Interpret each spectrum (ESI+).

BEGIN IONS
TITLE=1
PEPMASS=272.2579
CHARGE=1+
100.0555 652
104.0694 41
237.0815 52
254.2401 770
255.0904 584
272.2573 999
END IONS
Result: Tentative composition C16H34NO2+. Much of the strong signal is not assigned to this ion. Retention time: 5.7 min.

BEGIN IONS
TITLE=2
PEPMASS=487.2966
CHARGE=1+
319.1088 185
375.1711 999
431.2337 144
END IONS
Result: Tentatively CC(C)(C)c1cc2c(c(C(C)(C)C)c1)OP(=O)(O)Oc1c(cc(C(C)(C)C)cc1C(C)(C)C)C2 (C29H43O4P, [M+H]+). Likely class: Organic phosphoric acids and derivatives. Retention time: 5.7 min.
Fragment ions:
  431.2337 = C25H36O4P+ loss of C4H8
  375.1711 = C21H28O4P+
  319.1088 = C17H20O4P+
Ranked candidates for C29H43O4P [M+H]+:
  CC(C)(C)c1cc2c(c(C(C)(C)C)c1)OP(=O)(O)Oc1c(cc(C(C)(C)C)cc1C(C)(C)C)C2 54%
  CC(C)(C)c1ccc2c(C(C)(C)C)c1Cc1c(C(C)(C)C)ccc(c1C(C)(C)C)OP(=O)(O)O2 4%
  COP1(=O)Oc2c(cc(C(C)(C)C)cc2C(C)(C)C)-c2cc(C(C)(C)C)cc(C(C)(C)C)c2O1 4%
  CC(C)(C)c1cc2c(c(C(C)(C)C)c1)Cc1c(cc(C(C)(C)C)cc1C(C)(C)C)OP(=O)(O)O2 4%
  not listed 34%

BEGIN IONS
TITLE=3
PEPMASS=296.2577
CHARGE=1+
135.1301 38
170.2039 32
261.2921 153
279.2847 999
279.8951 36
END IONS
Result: Ion formula C18H34NO2+; adduct and structure open. Much of the strong signal is not assigned to this ion. Retention time: 5.8 min.

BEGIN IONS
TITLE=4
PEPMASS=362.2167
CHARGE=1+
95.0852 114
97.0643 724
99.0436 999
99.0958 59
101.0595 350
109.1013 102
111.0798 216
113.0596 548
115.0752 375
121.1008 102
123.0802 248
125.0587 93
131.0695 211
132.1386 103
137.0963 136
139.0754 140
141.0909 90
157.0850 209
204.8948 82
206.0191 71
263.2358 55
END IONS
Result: C17H32NO7+; most likely C17H28O7 as [M+NH4]+. No structure assigned. Retention time: 5.8 min.
Fragment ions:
  157.0850 = C8H13O3+
  141.0909 = C8H13O2+
  139.0754 = C8H11O2+
  137.0963 = C9H13O+
  131.0695 = C6H11O3+
  125.0587 = C7H9O2+
  123.0802 = C8H11O+
  121.1008 = C9H13+
  115.0752 = C6H11O2+
  113.0596 = C6H9O2+
  111.0798 = C7H11O+
  109.1013 = C8H13+
  101.0595 = C5H9O2+
  99.0436 = C5H7O2+
  97.0643 = C6H9O+
  95.0852 = C7H11+

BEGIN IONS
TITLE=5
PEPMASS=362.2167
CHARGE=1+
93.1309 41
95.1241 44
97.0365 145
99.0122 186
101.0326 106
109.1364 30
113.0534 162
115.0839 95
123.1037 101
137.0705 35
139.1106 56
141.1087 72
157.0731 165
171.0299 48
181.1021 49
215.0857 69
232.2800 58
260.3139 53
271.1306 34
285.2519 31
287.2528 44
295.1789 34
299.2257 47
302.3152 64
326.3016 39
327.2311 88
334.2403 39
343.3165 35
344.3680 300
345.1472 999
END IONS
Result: Ion formula C17H32NO7+; adduct and structure open. A better scan would help confirm this. Much of the strong signal is not assigned to this ion. Retention time: 5.8 min.

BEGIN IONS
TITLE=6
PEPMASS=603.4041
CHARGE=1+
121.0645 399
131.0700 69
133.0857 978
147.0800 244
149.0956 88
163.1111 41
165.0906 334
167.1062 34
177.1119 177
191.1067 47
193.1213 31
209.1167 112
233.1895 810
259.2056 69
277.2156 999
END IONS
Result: Formula candidates: C39H55O5+ 0.54. The first would be C39H54O5 as [M+H]+. If C39H55O5+: fragment formulas: 277.2156 C18H29O2+, 259.2056 C18H27O+, 233.1895 C16H25O+, 209.1167 C12H17O3+, 191.1067 C12H15O2+, 165.0906 C10H13O2+, 163.1111 C11H15O+, 149.0956 C10H13O+, 147.0800 C10H11O+, 131.0700 C6H11O3+, 121.0645 C8H9O+. Retention time: 5.8 min.

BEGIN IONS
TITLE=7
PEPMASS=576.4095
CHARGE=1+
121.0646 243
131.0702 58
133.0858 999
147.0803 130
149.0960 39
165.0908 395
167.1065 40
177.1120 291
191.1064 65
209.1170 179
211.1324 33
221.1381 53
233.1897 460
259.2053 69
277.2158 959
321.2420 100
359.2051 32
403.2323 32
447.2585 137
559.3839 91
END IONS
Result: Tentatively Anapoe-X-114, CC(C)(C)CC(C)(C)c1ccc(OCCOCCOCCOCCOCCOCCOCCOCCO)cc1 (C30H54O9, [M+NH4]+). Likely class: Benzene and substituted derivatives. Retention time: 5.9 min.
Fragment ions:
  559.3839 = C30H55O9+ loss of NH3
  447.2585 = C22H39O9+
  277.2158 = C18H29O2+
  259.2053 = C18H27O+
  233.1897 = C16H25O+
  221.1381 = C10H21O5+
  209.1170 = C12H17O3+
  191.1064 = C12H15O2+
  177.1120 = C8H17O4+
  165.0908 = C10H13O2+
  147.0803 = C10H11O+
  133.0858 = C6H13O3+
  131.0702 = C6H11O3+
  121.0646 = C8H9O+
Ranked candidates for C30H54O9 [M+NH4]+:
  Anapoe-X-114, CC(C)(C)CC(C)(C)c1ccc(OCCOCCOCCOCCOCCOCCOCCOCCO)cc1 61%
  not listed 39%

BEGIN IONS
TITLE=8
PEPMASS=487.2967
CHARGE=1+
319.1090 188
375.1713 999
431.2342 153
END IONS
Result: Tentatively CC(C)(C)c1cc2c(c(C(C)(C)C)c1)OP(=O)(O)Oc1c(cc(C(C)(C)C)cc1C(C)(C)C)C2 (C29H43O4P, [M+H]+). Retention time: 5.9 min.
Fragment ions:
  431.2342 = C25H36O4P+ loss of C4H8
  375.1713 = C21H28O4P+
  319.1090 = C17H20O4P+
Ranked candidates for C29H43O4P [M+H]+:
  CC(C)(C)c1cc2c(c(C(C)(C)C)c1)OP(=O)(O)Oc1c(cc(C(C)(C)C)cc1C(C)(C)C)C2 54%
  CC(C)(C)c1ccc2c(C(C)(C)C)c1Cc1c(C(C)(C)C)ccc(c1C(C)(C)C)OP(=O)(O)O2 4%
  COP1(=O)Oc2c(cc(C(C)(C)C)cc2C(C)(C)C)-c2cc(C(C)(C)C)cc(C(C)(C)C)c2O1 4%
  CC(C)(C)c1cc2c(c(C(C)(C)C)c1)Cc1c(cc(C(C)(C)C)cc1C(C)(C)C)OP(=O)(O)O2 4%
  not listed 34%

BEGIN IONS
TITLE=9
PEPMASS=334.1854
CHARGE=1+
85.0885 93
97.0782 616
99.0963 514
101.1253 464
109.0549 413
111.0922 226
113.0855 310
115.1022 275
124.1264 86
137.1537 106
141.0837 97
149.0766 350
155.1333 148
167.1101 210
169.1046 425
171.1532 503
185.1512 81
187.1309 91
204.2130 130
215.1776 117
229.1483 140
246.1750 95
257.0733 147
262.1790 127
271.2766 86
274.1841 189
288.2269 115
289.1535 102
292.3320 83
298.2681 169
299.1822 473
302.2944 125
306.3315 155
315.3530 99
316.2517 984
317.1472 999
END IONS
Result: Ion formula C15H28NO7+; adduct and structure open. A better scan would help confirm this. Much of the strong signal is not assigned to this ion. Retention time: 5.9 min.

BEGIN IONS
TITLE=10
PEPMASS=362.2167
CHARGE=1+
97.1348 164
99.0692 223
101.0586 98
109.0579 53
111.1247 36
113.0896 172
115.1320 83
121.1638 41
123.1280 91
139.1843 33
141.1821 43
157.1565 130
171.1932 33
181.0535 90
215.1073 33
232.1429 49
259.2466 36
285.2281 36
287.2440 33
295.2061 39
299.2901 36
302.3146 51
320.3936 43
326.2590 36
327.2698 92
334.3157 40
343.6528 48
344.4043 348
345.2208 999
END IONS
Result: Ion formula C17H32NO7+; adduct and structure open. A better scan would help confirm this. Much of the strong signal is not assigned to this ion. Retention time: 6.0 min.

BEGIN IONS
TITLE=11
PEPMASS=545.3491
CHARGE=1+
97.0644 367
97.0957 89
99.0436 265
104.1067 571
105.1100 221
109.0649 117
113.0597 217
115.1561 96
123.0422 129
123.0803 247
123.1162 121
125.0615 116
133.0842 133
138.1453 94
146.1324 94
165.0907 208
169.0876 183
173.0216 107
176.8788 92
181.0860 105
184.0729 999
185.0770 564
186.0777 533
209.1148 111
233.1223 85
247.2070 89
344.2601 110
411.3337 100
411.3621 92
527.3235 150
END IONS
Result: Fragments with one fitting formula: 123.1162 C9H15+, 123.0803 C8H11O+, 113.0597 C6H9O2+, 109.0649 C7H9O+, 104.1067 C5H14NO+. Retention time: 6.1 min.

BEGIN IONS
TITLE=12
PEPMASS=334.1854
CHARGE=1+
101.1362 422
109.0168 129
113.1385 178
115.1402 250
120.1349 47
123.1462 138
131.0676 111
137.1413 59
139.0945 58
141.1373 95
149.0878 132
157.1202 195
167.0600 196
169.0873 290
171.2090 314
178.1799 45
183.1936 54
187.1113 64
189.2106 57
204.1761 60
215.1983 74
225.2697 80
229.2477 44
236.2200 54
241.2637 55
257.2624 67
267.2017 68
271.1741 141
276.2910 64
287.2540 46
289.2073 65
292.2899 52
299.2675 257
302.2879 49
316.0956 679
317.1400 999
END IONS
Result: Ion formula C15H28NO7+; adduct and structure open. A better scan would help confirm this. Much of the strong signal is not assigned to this ion. Retention time: 6.1 min.

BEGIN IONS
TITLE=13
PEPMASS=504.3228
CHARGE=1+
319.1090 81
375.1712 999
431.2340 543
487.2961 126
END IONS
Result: Tentative composition C29H47NO4P+. Retention time: 6.1 min.
Fragment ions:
  487.2961 = C29H44O4P+ loss of NH3
  431.2340 = C25H36O4P+ loss of C4H11N
  375.1712 = C21H28O4P+
  319.1090 = C17H20O4P+
Ranked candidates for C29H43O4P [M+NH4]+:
  CC(C)(C)c1cc2c(c(C(C)(C)C)c1)OP(=O)(O)Oc1c(cc(C(C)(C)C)cc1C(C)(C)C)C2 47%
  not listed 53%

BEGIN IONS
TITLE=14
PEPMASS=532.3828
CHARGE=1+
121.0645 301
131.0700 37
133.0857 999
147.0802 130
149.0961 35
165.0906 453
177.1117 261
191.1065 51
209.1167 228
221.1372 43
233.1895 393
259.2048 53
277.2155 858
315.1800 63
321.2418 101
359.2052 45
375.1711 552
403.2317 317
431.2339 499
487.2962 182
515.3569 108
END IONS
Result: [M+NH4]+ of C28H50O8, probably CC(C)(C)CC(C)(C)c1ccc(OCCOCCOCCOCCOCCOCCOCCO)cc1. Likely class: Benzene and substituted derivatives. Retention time: 6.1 min.
Fragment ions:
  515.3569 = C28H51O8+ loss of NH3
  403.2317 = C20H35O8+ from *c1ccc(OCCOCCOCCOCCOCCOCCOCCO)cc1
  359.2052 = C18H31O7+
  315.1800 = C16H27O6+
  277.2155 = C18H29O2+ from *CCOCCOc1ccc(C(C)(C)CC(C)(C)C)cc1
  259.2048 = C18H27O+
  233.1895 = C16H25O+ from *CCOc1ccc(C(C)(C)CC(C)(C)C)cc1
  209.1167 = C12H17O3+
  191.1065 = C12H15O2+
  165.0906 = C10H13O2+
  147.0802 = C10H11O+
  121.0645 = C8H9O+
Ranked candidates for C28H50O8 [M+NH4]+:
  CC(C)(C)CC(C)(C)c1ccc(OCCOCCOCCOCCOCCOCCOCCO)cc1 73%
  not listed 27%

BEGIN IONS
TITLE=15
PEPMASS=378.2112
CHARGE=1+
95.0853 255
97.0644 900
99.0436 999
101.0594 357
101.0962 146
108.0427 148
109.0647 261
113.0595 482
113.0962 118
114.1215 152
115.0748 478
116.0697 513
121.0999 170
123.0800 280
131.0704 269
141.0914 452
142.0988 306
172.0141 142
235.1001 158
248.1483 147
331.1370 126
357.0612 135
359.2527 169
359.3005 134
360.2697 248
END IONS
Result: Tentative composition C17H32NO8+. The call may need more than this one scan. Retention time: 6.2 min.
Fragment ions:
  248.1483 = C11H22NO5+
  141.0914 = C8H13O2+
  131.0704 = C6H11O3+
  123.0800 = C8H11O+
  115.0748 = C6H11O2+
  113.0962 = C7H13O+
  113.0595 = C6H9O2+
  109.0647 = C7H9O+
  101.0962 = C6H13O+
  101.0594 = C5H9O2+
  99.0436 = C5H7O2+
  97.0644 = C6H9O+
  95.0853 = C7H11+

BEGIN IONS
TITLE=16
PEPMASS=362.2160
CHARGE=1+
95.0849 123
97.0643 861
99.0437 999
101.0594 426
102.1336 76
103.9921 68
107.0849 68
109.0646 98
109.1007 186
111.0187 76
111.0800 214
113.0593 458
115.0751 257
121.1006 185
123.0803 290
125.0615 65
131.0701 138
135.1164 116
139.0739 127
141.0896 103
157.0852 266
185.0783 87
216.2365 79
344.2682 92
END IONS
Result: C17H32NO7+; most likely C17H28O7 as [M+NH4]+. No structure assigned. Retention time: 6.2 min.
Fragment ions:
  157.0852 = C8H13O3+
  135.1164 = C10H15+
  131.0701 = C6H11O3+
  123.0803 = C8H11O+
  121.1006 = C9H13+
  115.0751 = C6H11O2+
  113.0593 = C6H9O2+
  111.0800 = C7H11O+
  109.1007 = C8H13+
  109.0646 = C7H9O+
  107.0849 = C8H11+
  101.0594 = C5H9O2+
  99.0437 = C5H7O2+
  97.0643 = C6H9O+
  95.0849 = C7H11+

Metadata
Sample origin: Homo sapiens
Instrument: LTQ Velos ETD
Material: blood plasma
Clinical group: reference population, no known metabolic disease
Method: LC-MS/MS lipidomics positive mode
Data set: Undiagnosed Disease Network Study Results, Plasma lipidomics and metabolomics
